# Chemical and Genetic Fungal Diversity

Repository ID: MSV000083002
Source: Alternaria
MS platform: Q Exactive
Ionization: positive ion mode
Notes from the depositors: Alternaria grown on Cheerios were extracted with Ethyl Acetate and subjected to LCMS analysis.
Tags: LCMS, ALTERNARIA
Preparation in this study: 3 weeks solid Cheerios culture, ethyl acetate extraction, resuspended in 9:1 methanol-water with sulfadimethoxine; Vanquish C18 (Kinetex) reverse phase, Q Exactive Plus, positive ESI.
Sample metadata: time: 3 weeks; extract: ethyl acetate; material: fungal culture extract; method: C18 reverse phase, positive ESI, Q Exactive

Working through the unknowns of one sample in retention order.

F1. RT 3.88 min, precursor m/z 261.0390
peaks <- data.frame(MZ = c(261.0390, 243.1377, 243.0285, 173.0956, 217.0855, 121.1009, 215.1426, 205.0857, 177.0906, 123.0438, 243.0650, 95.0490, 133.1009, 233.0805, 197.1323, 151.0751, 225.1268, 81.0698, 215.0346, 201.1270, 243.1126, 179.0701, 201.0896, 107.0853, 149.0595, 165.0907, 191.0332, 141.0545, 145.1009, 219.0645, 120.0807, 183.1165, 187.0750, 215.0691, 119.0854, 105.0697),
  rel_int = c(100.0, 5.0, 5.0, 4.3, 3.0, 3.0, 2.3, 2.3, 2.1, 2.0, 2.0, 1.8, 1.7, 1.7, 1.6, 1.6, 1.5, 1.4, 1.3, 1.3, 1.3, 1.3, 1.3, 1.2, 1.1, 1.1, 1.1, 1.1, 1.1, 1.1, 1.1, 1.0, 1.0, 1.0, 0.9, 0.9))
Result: Likely calcium adduct ion: CaC7H13N2O6+. (p = 0.51)

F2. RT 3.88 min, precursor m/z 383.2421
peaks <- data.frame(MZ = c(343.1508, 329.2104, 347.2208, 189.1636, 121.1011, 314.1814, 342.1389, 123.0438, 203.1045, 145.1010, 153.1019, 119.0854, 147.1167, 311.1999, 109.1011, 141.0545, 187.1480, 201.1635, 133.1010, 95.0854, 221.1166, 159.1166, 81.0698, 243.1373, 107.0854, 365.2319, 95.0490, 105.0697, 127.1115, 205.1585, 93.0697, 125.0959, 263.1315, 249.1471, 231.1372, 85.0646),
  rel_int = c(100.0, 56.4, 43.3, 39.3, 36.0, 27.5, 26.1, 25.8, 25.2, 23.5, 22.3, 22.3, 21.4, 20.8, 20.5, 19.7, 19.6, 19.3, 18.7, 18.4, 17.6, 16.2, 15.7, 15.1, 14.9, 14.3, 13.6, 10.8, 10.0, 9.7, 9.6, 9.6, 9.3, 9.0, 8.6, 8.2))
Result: Losses from the precursor: H2O to 365.2319, 2 H2O to 347.2208, 3 H2O to 329.2104. C21H35O6+; most likely C21H34O6 as [M+H]+. No structure assigned. (p = 0.98)

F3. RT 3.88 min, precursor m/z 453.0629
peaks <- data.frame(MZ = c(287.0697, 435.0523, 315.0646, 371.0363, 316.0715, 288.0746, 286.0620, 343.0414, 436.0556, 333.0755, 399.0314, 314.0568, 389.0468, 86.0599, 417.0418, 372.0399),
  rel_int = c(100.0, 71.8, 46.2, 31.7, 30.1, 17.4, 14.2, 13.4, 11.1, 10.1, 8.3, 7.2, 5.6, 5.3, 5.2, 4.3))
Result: Losses from the precursor: H2O to 435.0523. C23H17O8S+; most likely C23H16O8S as [M+H]+. No structure assigned. (p = 0.78)
